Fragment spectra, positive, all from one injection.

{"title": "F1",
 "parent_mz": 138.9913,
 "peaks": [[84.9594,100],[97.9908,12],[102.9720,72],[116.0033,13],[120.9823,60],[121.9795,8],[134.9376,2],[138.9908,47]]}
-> Reads as calcium adduct ion (CaCH7O5+). Eluted at 5.9 min.

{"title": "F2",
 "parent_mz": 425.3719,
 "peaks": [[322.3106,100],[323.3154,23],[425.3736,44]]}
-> Tentatively CCCCCCCCC=CCCCCCCCC(=O)NCCC[N+](C)(C)CC(=O)[O-] or a related isomer (C25H48N2O3, [M+H]+). Eluted at 6.0 min.
Chance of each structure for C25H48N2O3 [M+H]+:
  CCCCCCCCC=CCCCCCCCC(=O)NCCC[N+](C)(C)CC(=O)[O-]: 68%
  something else: 32%
Peak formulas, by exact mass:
  425.3736 = C25H49N2O3+ (precursor)
  322.3106 = C21H40NO+ (C4H9NO2 lost)

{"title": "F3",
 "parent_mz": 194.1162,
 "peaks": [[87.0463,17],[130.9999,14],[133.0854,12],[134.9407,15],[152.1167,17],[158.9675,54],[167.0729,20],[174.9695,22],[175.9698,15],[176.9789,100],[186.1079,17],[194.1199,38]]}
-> Likely inorganic or metal-containing ion. Eluted at 6.0 min.

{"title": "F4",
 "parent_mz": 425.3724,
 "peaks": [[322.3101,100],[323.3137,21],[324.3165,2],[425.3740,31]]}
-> Tentatively CCCCCCCCC=CCCCCCCCC(=O)NCCC[N+](C)(C)CC(=O)[O-] or a related isomer (C25H48N2O3, [M+H]+). Eluted at 6.0 min.
Chance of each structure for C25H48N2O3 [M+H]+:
  CCCCCCCCC=CCCCCCCCC(=O)NCCC[N+](C)(C)CC(=O)[O-]: 69%
  something else: 31%
Peak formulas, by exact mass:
  425.3740 = C25H49N2O3+ (precursor)
  322.3101 = C21H40NO+ (C4H9NO2 lost)

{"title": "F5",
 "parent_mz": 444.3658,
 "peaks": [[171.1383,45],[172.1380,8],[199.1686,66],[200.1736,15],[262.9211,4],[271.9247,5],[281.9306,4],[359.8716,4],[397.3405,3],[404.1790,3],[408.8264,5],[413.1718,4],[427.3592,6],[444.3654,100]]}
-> Candidate ion formulas, none certain: C25H50NO5+ (39% of fragment height). Eluted at 6.0 min.

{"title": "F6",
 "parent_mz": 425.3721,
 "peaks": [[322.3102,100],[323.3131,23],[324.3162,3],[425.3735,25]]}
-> Tentatively CCCCCCCCC=CCCCCCCCC(=O)NCCC[N+](C)(C)CC(=O)[O-] or a related isomer (C25H48N2O3, [M+H]+). Eluted at 6.0 min.
Chance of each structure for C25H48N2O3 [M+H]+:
  CCCCCCCCC=CCCCCCCCC(=O)NCCC[N+](C)(C)CC(=O)[O-]: 69%
  something else: 31%
Peak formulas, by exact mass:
  425.3735 = C25H49N2O3+ (precursor)
  322.3102 = C21H40NO+ (C4H9NO2 lost)

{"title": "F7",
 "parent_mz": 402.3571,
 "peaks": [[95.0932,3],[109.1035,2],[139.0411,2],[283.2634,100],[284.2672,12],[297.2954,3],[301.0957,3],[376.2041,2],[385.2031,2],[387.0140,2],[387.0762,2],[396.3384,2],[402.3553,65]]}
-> Tentatively 2-hexadecanoyloxyethyl-bis(2-hydroxyethyl)-methylazanium, CCCCCCCCCCCCCCCC(=O)OCC[N+](C)(CCO)CCO or a related isomer (C23H48NO4, [M]+). A better scan would help confirm this. Eluted at 6.0 min.
Chance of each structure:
  2-hexadecanoyloxyethyl-bis(2-hydroxyethyl)-methylazanium, CCCCCCCCCCCCCCCC(=O)OCC[N+](C)(CCO)CCO as [M]+: 64%
  2-[2-[2-(methylamino)ethoxy]ethoxy]ethyl hexadecanoate, CCCCCCCCCCCCCCCC(=O)OCCOCCOCCNC as [M+H]+: 3%
  something else: 33%
Peak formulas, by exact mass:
  402.3553 = C23H48NO4+ (precursor)
  283.2634 = C18H35O2+ (C5H13NO2 lost)

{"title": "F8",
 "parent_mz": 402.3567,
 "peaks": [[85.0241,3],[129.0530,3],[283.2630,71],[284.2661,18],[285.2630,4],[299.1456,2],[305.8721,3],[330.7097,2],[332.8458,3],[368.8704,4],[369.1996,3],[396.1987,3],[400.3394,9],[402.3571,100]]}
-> Tentatively 2-hexadecanoyloxyethyl-bis(2-hydroxyethyl)-methylazanium, CCCCCCCCCCCCCCCC(=O)OCC[N+](C)(CCO)CCO or a related isomer (C23H48NO4, [M]+). A better scan would help confirm this. Eluted at 6.1 min.
Chance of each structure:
  2-hexadecanoyloxyethyl-bis(2-hydroxyethyl)-methylazanium, CCCCCCCCCCCCCCCC(=O)OCC[N+](C)(CCO)CCO as [M]+: 64%
  2-[2-[2-(methylamino)ethoxy]ethoxy]ethyl hexadecanoate, CCCCCCCCCCCCCCCC(=O)OCCOCCOCCNC as [M+H]+: 3%
  something else: 33%
Peak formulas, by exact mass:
  402.3571 = C23H48NO4+ (precursor)
  283.2630 = C18H35O2+ (C5H13NO2 lost)
  129.0530 = C6H9O3+

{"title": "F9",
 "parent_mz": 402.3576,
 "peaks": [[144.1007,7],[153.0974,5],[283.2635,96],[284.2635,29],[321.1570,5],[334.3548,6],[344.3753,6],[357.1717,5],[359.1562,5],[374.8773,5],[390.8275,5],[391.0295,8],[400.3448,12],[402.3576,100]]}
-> Tentatively 2-hexadecanoyloxyethyl-bis(2-hydroxyethyl)-methylazanium, CCCCCCCCCCCCCCCC(=O)OCC[N+](C)(CCO)CCO or a related isomer (C23H48NO4, [M]+). A better scan would help confirm this. Eluted at 6.1 min.
Chance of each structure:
  2-hexadecanoyloxyethyl-bis(2-hydroxyethyl)-methylazanium, CCCCCCCCCCCCCCCC(=O)OCC[N+](C)(CCO)CCO as [M]+: 64%
  2-[2-[2-(methylamino)ethoxy]ethoxy]ethyl hexadecanoate, CCCCCCCCCCCCCCCC(=O)OCCOCCOCCNC as [M+H]+: 3%
  something else: 33%
Peak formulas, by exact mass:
  402.3576 = C23H48NO4+ (precursor)
  283.2635 = C18H35O2+ (C5H13NO2 lost)
  144.1007 = C7H14NO2+

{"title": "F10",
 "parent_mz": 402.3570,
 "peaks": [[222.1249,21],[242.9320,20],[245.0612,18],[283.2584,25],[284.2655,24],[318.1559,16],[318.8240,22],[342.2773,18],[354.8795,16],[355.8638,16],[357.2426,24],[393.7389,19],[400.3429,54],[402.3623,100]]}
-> The ion is C23H48NO4+. A better scan would help confirm this. Some main peaks are unassigned, so the spectrum may be mixed. Eluted at 6.1 min.

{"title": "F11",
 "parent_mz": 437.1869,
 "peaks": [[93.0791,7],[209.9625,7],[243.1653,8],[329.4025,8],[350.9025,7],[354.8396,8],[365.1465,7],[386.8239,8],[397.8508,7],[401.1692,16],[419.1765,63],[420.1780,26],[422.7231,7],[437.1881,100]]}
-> Neutral losses: H2O to 419.1765, 2 H2O to 401.1692. Candidate ion formulas, none certain: C19H35O7P2+ (49% of fragment height). Eluted at 6.2 min.

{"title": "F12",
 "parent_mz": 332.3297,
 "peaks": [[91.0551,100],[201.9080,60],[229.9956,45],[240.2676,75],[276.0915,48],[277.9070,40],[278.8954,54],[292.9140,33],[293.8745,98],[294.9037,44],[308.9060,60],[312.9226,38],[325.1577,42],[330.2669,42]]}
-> Tentatively Benzyl-dimethyl-tetradecylammonium, CCCCCCCCCCCCCC[N+](C)(C)Cc1ccccc1 or a related isomer (C23H42N, [M]+). Eluted at 6.2 min.

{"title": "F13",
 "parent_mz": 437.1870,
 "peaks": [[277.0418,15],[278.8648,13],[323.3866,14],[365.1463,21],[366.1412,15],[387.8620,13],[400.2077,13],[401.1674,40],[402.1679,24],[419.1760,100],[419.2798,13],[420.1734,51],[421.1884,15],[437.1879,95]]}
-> Neutral losses: H2O to 419.1760, 2 H2O to 401.1674. Eluted at 6.2 min.

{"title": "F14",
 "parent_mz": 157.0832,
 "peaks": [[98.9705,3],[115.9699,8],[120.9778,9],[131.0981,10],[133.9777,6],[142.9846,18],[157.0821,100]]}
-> Likely inorganic or metal-containing ion. A better scan would help confirm this. Eluted at 6.2 min.

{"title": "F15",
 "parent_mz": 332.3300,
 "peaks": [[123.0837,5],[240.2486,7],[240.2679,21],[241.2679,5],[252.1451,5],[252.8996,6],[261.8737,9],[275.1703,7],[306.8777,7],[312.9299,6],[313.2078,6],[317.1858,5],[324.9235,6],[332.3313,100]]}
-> Tentatively Benzyl-dimethyl-tetradecylammonium, CCCCCCCCCCCCCC[N+](C)(C)Cc1ccccc1 or a related isomer (C23H42N, [M]+). Eluted at 6.2 min.

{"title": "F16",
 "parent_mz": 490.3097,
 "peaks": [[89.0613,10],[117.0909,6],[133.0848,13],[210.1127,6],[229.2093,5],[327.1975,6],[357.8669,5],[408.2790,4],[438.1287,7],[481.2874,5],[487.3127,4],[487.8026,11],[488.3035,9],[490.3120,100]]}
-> Fragments with one fitting formula: 89.0613 C4H9O2+. Commonly read as 89.0613 (polyethylene glycol unit), though other structures fit. Eluted at 6.5 min.

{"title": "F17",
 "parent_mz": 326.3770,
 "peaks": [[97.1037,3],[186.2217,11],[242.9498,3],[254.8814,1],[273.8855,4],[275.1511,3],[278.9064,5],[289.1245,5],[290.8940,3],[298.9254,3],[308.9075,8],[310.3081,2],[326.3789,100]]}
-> Tentatively Didecyl-dimethylammonium, CCCCCCCCCC[N+](C)(C)CCCCCCCCCC or a related isomer (C22H48N, [M]+). Eluted at 6.6 min.

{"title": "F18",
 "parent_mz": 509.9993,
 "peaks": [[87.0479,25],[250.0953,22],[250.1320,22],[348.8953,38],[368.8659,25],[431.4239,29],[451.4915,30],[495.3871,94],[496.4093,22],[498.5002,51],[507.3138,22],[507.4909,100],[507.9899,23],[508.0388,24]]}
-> Unknown. Eluted at 6.6 min.

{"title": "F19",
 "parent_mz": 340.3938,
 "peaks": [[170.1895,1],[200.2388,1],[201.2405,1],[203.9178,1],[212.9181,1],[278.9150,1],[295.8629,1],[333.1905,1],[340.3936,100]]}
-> Best ion formula, uncertain: C23H50N+. A better scan would help confirm this. Eluted at 6.6 min.

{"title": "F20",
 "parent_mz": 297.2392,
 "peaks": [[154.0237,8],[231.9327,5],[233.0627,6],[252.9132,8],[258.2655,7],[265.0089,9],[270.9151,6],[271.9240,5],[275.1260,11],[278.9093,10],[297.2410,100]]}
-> Best ion formula, uncertain: C18H33O3+. A better scan would help confirm this. Eluted at 6.7 min.

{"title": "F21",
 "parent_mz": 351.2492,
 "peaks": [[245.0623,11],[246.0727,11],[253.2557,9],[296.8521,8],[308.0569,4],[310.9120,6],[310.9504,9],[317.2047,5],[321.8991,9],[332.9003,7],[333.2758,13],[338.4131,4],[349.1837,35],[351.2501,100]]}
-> Best ion formula, uncertain: C19H36NaO4+. Another ion of the same compound would help confirm this. Eluted at 6.7 min.

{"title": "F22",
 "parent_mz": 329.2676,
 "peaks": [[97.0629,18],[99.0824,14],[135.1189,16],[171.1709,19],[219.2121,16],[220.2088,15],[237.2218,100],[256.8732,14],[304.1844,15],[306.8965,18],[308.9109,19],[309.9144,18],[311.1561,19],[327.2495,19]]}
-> The ion is C19H37O4+. A better scan would help confirm this. Some main peaks are unassigned, so the spectrum may be mixed. Eluted at 6.8 min.

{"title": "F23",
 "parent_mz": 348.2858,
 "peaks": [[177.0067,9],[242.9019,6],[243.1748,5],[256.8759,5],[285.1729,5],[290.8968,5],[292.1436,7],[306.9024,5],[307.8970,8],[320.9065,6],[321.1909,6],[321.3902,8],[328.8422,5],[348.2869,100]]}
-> Best ion formula, uncertain: C22H38NO2+. A better scan would help confirm this. Eluted at 6.9 min.

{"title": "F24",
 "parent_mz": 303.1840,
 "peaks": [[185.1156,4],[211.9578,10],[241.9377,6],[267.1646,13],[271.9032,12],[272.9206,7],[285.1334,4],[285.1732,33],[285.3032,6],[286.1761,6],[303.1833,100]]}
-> Neutral losses: H2O to 285.1732, 2 H2O to 267.1646. Eluted at 7.0 min.

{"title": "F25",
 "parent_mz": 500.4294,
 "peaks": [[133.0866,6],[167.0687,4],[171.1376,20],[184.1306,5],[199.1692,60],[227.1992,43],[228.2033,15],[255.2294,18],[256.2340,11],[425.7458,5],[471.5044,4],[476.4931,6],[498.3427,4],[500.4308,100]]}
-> Candidate ion formulas, none certain: C29H58NO5+ (47% of fragment height). Eluted at 7.1 min.

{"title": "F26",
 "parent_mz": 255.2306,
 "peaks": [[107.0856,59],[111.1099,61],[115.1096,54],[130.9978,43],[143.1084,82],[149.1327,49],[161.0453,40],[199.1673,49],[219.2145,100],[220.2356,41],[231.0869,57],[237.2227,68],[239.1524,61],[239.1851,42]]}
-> Best ion formula, uncertain: C16H31O2+. Some main peaks are unassigned, so the spectrum may be mixed. Eluted at 7.1 min.

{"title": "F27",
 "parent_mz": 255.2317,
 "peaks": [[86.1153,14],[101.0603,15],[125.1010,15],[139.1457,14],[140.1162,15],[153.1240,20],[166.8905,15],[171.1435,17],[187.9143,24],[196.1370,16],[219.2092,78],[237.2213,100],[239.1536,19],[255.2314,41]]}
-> The ion is C16H31O2+. Eluted at 7.1 min.

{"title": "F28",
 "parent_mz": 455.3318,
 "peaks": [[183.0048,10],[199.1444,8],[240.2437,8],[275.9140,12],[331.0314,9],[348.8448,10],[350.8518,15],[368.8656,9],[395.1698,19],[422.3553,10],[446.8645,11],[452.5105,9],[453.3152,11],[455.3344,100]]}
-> Best ion formula, uncertain: C24H48NaO6+. Another ion of the same compound would help confirm this. Eluted at 7.7 min.

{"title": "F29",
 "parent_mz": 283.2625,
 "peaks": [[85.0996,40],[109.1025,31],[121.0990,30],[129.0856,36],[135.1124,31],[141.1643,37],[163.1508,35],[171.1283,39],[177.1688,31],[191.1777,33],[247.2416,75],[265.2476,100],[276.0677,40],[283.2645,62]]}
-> Likely formula C18H34O2 ([M+H]+, ion C18H35O2+). Some main peaks are unassigned, so the spectrum may be mixed. Eluted at 7.7 min.

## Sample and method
Organism: Homo sapiens
Mass spectrometer: maXis
Extract: ethanol-water 1:1
Clinical group: healthy
Method: C18 reverse phase, ESI positive, maXis
Material: facial skin swab
Data set: Shiseido skin samples
Tags: skin, beauty products
